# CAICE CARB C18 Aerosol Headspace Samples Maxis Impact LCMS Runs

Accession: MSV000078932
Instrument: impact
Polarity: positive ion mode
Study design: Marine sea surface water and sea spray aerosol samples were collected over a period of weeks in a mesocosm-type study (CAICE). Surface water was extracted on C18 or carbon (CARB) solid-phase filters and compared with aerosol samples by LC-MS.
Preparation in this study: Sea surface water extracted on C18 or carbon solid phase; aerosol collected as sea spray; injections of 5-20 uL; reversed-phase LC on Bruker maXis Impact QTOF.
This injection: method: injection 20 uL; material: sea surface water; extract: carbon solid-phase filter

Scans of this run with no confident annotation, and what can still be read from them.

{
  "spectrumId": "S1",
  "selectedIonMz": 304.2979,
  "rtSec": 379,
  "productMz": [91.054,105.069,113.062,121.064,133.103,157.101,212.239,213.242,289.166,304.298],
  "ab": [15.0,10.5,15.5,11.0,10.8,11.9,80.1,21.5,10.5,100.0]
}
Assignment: Ion formula C21H38N+; adduct and structure open.

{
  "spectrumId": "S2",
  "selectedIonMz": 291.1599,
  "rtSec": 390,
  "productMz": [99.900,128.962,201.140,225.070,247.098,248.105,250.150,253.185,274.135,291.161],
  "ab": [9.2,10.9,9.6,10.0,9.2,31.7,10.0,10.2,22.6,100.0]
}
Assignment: Losses from the precursor: NH3 to 274.135. No confident formula. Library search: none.

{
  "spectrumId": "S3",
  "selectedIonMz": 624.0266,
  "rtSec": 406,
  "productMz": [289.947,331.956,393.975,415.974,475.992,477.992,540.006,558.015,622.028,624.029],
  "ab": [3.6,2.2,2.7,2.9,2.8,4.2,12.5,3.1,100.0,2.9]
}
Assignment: Reads as inorganic or metal-containing ion. This scan alone may not settle the call. Confidence 0.60.

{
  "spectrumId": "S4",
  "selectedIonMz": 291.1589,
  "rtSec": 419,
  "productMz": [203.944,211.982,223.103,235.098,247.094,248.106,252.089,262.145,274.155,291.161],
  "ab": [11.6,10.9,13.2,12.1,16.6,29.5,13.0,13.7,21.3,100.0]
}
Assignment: Losses from the precursor: C4H8 to 235.098. No confident formula. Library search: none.

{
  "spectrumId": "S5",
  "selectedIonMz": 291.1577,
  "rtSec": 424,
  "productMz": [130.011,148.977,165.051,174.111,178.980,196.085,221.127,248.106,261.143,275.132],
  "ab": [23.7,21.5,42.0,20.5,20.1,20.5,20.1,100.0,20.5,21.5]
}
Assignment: No confident formula. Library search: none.

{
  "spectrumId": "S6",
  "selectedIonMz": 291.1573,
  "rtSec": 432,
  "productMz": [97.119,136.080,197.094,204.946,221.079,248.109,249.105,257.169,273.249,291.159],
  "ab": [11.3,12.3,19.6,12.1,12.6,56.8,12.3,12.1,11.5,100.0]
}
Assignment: Losses from the precursor: H2S to 257.169. No confident formula. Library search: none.

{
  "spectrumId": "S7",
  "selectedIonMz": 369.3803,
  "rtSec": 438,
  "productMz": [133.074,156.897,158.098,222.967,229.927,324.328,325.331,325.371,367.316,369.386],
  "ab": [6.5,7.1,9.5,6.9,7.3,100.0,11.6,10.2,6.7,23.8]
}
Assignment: Tentative formulas, best first: C23H49N2O+ (score 0.14, explains 41%). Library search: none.

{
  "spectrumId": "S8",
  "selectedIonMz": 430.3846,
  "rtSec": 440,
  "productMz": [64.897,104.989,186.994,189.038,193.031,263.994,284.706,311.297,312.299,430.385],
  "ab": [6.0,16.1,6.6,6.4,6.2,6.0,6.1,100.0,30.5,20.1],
  "assignment": ["","","","","","","","C20H39O2+","","precursor"]
}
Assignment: Best ion formula, uncertain: C25H52NO4+. This scan alone may not settle the call. Confidence 0.78.

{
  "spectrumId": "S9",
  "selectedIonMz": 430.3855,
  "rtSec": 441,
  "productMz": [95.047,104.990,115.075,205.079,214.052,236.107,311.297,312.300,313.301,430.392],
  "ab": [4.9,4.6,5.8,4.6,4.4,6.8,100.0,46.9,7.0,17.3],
  "assignment": ["","","C6H11O2+","","","","C20H39O2+","","","precursor"]
}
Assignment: Best ion formula, uncertain: C25H52NO4+. This scan alone may not settle the call. Confidence 0.78.

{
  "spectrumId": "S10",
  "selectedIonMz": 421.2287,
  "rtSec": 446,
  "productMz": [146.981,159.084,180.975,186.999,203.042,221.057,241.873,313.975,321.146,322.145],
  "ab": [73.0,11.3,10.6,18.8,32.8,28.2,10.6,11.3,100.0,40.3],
  "assignment": ["C2H5NaO4P+","","","","C6H13NaO4P+","","","","C12H27NaO6P+",""]
}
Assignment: [M+Na]+ of C18H39O7P; best candidate, uncertain: Tri(butoxyethyl)phosphate, CCCCOCCOP(=O)(OCCOCCCC)OCCOCCCC. Class: Organic phosphoric acids and derivatives. Confidence 0.61.
Chance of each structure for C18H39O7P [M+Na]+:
Tri(butoxyethyl)phosphate, CCCCOCCOP(=O)(OCCOCCCC)OCCOCCCC, p=0.69
other, p=0.31

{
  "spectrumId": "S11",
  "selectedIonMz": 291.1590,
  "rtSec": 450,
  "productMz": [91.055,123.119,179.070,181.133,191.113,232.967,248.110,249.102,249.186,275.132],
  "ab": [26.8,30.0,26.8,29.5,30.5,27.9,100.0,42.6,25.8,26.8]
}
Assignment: Small ions: 123.119 C9H15+. No confident formula. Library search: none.

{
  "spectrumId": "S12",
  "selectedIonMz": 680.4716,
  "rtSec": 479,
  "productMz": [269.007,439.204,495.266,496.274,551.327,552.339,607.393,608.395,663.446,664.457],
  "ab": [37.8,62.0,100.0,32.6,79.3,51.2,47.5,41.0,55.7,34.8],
  "assignment": ["","C26H32O4P+","C30H40O4P+","","C34H48O4P+","","C38H56O4P+ (loss of C4H11N)","","C42H64O4P+ (loss of NH3)",""]
}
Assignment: [M+NH4]+ of C42H63O4P, probably Tris(2,4-di-tert-butylphenyl)phosphate, CC(C)(C)c1ccc(OP(=O)(Oc2ccc(C(C)(C)C)cc2C(C)(C)C)Oc2ccc(C(C)(C)C)cc2C(C)(C)C)c(C(C)(C)C)c1. Class: Organic phosphoric acids and derivatives. This scan alone may not settle the call. Confidence 0.74.
Chance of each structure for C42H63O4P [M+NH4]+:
Tris(2,4-di-tert-butylphenyl)phosphate, CC(C)(C)c1ccc(OP(=O)(Oc2ccc(C(C)(C)C)cc2C(C)(C)C)Oc2ccc(C(C)(C)C)cc2C(C)(C)C)c(C(C)(C)C)c1, p=0.74
other, p=0.26

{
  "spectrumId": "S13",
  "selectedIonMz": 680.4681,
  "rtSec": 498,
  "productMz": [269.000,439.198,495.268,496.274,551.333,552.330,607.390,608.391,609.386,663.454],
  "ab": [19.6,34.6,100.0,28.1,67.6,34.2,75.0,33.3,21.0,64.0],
  "assignment": ["","","C30H40O4P+","","C34H48O4P+","C33H47NO4P+","C38H56O4P+ (loss of C4H11N)","","","C42H64O4P+ (loss of NH3)"]
}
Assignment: Best ion formula, uncertain: C42H67NO4P+. Confidence 0.63.

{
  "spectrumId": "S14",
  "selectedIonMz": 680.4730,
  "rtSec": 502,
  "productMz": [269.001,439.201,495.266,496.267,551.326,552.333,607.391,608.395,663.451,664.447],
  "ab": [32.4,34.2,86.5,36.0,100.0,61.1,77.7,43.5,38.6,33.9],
  "assignment": ["","C26H32O4P+","C30H40O4P+","","C34H48O4P+","","C38H56O4P+ (loss of C4H11N)","","C42H64O4P+ (loss of NH3)","C41H63NO4P+ (loss of CH4)"]
}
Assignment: Best ion formula, uncertain: C42H67NO4P+. Class: Organic phosphoric acids and derivatives. Confidence 0.86.

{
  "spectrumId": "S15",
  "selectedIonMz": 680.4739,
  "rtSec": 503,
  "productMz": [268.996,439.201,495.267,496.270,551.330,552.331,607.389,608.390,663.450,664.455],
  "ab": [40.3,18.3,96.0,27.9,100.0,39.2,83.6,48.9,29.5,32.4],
  "assignment": ["","C26H32O4P+","C30H40O4P+","","C34H48O4P+","","C38H56O4P+ (loss of C4H11N)","C37H55NO4P+ (loss of C5H12)","C42H64O4P+ (loss of NH3)","C41H63NO4P+ (loss of CH4)"]
}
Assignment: Best ion formula, uncertain: C42H67NO4P+. Class: Organic phosphoric acids and derivatives. Confidence 0.86.

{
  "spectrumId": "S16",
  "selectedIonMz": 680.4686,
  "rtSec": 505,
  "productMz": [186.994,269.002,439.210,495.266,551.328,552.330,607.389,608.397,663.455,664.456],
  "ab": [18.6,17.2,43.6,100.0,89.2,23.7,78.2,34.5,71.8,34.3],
  "assignment": ["","","","C30H40O4P+","C34H48O4P+","","C38H56O4P+ (loss of C4H11N)","","C42H64O4P+ (loss of NH3)",""]
}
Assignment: Best ion formula, uncertain: C42H67NO4P+. Confidence 0.63.

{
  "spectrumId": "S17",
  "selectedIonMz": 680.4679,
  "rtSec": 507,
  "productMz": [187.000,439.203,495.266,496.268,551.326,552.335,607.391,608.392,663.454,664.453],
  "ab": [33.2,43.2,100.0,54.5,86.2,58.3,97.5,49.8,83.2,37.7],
  "assignment": ["","C26H32O4P+","C30H40O4P+","","C34H48O4P+","","C38H56O4P+ (loss of C4H11N)","C37H55NO4P+ (loss of C5H12)","C42H64O4P+ (loss of NH3)","C41H63NO4P+ (loss of CH4)"]
}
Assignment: Best ion formula, uncertain: C42H67NO4P+. Confidence 0.63.

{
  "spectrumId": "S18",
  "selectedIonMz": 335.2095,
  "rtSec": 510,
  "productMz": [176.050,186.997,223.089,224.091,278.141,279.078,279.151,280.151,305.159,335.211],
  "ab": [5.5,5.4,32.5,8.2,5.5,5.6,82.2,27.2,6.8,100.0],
  "assignment": ["","","C14H11N2O+","","","","C18H19N2O+ (loss of C4H8)","","","precursor"]
}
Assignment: Best ion formula, uncertain: C22H27N2O+. Confidence 0.60.

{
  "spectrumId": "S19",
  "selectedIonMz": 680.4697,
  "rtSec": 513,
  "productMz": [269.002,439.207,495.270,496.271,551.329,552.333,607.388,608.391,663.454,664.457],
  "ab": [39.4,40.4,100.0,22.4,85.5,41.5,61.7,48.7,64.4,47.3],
  "assignment": ["","C26H32O4P+","C30H40O4P+","","C34H48O4P+","","C38H56O4P+ (loss of C4H11N)","C37H55NO4P+ (loss of C5H12)","C42H64O4P+ (loss of NH3)","C41H63NO4P+ (loss of CH4)"]
}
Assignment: Best ion formula, uncertain: C42H67NO4P+. Confidence 0.63.

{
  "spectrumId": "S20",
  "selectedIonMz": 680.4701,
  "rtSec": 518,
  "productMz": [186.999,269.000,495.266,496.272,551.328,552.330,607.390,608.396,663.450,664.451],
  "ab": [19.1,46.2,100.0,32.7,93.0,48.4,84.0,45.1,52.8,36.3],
  "assignment": ["","","C30H40O4P+","","C34H48O4P+","C33H47NO4P+","C38H56O4P+ (loss of C4H11N)","","C42H64O4P+ (loss of NH3)","C41H63NO4P+ (loss of CH4)"]
}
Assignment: Best ion formula, uncertain: C42H67NO4P+. Confidence 0.63.

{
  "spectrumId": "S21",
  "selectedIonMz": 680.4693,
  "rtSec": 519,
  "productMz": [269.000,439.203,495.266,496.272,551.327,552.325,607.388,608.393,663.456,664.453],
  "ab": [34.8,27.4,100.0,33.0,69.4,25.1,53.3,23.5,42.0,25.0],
  "assignment": ["","C26H32O4P+","C30H40O4P+","","C34H48O4P+","C33H47NO4P+","C38H56O4P+ (loss of C4H11N)","","C42H64O4P+ (loss of NH3)","C41H63NO4P+ (loss of CH4)"]
}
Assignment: Best ion formula, uncertain: C42H67NO4P+. Confidence 0.63.

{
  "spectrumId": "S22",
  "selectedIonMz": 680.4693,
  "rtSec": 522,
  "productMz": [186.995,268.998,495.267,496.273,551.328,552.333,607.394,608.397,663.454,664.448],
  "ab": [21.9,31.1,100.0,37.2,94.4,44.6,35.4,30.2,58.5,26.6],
  "assignment": ["","","C30H40O4P+","","C34H48O4P+","","C38H56O4P+ (loss of C4H11N)","","C42H64O4P+ (loss of NH3)","C41H63NO4P+ (loss of CH4)"]
}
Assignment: Best ion formula, uncertain: C42H67NO4P+. Confidence 0.63.

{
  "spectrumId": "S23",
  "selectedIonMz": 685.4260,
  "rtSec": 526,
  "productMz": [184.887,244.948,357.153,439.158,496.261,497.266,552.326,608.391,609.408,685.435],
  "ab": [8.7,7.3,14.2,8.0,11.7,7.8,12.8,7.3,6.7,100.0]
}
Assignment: Best ion formula, uncertain: C42H63NaO4P+. Another ion of the same compound would help confirm this.

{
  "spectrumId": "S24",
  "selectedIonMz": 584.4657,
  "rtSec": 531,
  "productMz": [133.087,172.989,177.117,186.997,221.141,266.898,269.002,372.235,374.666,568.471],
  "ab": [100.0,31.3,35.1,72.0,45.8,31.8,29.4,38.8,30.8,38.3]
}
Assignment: Best ion formula, uncertain: C30H66NO9+. This scan alone may not settle the call. Some main peaks are unassigned, so the spectrum may be mixed.

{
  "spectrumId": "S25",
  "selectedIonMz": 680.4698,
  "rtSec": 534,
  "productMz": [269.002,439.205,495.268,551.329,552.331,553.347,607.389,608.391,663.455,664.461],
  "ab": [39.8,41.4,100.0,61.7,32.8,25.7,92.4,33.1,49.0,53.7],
  "assignment": ["","C26H32O4P+","C30H40O4P+","C34H48O4P+","","C34H50O4P+","C38H56O4P+ (loss of C4H11N)","","C42H64O4P+ (loss of NH3)",""]
}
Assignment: Best ion formula, uncertain: C42H67NO4P+. Confidence 0.63.

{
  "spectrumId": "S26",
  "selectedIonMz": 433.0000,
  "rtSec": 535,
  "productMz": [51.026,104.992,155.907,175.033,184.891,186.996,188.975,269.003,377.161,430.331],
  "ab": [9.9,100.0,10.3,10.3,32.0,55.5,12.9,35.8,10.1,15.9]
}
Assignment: Probably not a sample metabolite as such: salt cluster ion, C10H15O10Na6+. This scan alone may not settle the call. Confidence 0.70.

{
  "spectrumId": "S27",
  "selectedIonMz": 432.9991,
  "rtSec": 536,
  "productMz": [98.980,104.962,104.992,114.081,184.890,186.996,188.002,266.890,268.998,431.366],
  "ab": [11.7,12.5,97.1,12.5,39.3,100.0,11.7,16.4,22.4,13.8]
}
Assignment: Probably not a sample metabolite as such: salt cluster ion, C10H15O10Na6+. This scan alone may not settle the call. Confidence 0.60.

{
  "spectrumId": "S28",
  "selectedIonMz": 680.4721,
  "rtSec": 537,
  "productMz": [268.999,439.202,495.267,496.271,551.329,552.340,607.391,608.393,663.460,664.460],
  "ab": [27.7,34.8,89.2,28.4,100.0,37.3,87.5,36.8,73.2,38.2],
  "assignment": ["","C26H32O4P+","C30H40O4P+","","C34H48O4P+","","C38H56O4P+ (loss of C4H11N)","","C42H64O4P+ (loss of NH3)",""]
}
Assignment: Best ion formula, uncertain: C42H67NO4P+. Class: Organic phosphoric acids and derivatives. Confidence 0.86.

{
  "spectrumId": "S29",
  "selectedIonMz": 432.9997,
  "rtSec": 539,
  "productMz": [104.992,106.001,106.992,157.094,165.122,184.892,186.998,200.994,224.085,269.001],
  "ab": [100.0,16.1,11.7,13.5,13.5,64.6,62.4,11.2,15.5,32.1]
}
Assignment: Probably not a sample metabolite as such: salt cluster ion, C10H15O10Na6+. This scan alone may not settle the call. Confidence 0.81.

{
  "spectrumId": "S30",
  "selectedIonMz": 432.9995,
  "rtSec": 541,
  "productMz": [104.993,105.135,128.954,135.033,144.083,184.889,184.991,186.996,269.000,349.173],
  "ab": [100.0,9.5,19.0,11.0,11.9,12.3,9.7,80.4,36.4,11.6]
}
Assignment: Probably not a sample metabolite as such: salt cluster ion, C10H15O10Na6+. This scan alone may not settle the call. Confidence 0.78.

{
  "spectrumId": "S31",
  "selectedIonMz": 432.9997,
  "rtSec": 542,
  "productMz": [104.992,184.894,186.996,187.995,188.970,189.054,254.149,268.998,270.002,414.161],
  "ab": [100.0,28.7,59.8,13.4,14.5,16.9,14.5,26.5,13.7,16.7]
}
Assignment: Probably not a sample metabolite as such: salt cluster ion, C10H15O10Na6+. This scan alone may not settle the call. Confidence 0.81.

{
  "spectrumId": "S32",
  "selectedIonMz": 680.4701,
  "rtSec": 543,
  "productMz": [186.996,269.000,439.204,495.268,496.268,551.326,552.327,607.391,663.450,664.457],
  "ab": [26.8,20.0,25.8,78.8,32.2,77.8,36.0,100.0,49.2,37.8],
  "assignment": ["","","C26H32O4P+","C30H40O4P+","","C34H48O4P+","","C38H56O4P+ (loss of C4H11N)","C42H64O4P+ (loss of NH3)",""]
}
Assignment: Best ion formula, uncertain: C42H67NO4P+. Confidence 0.63.

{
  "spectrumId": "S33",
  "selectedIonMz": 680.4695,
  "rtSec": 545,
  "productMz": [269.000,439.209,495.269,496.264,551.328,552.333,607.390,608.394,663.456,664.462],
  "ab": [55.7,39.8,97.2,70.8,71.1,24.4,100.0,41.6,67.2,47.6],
  "assignment": ["","","C30H40O4P+","C29H39NO4P+","C34H48O4P+","","C38H56O4P+ (loss of C4H11N)","","C42H64O4P+ (loss of NH3)",""]
}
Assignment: Best ion formula, uncertain: C42H67NO4P+. Confidence 0.63.

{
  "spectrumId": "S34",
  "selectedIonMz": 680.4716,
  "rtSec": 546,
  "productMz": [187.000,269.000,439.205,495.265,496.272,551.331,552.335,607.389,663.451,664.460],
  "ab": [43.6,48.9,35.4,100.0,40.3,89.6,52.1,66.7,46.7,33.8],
  "assignment": ["","","C26H32O4P+","C30H40O4P+","","C34H48O4P+","","C38H56O4P+ (loss of C4H11N)","C42H64O4P+ (loss of NH3)",""]
}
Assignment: Best ion formula, uncertain: C42H67NO4P+. Class: Organic phosphoric acids and derivatives. Confidence 0.86.
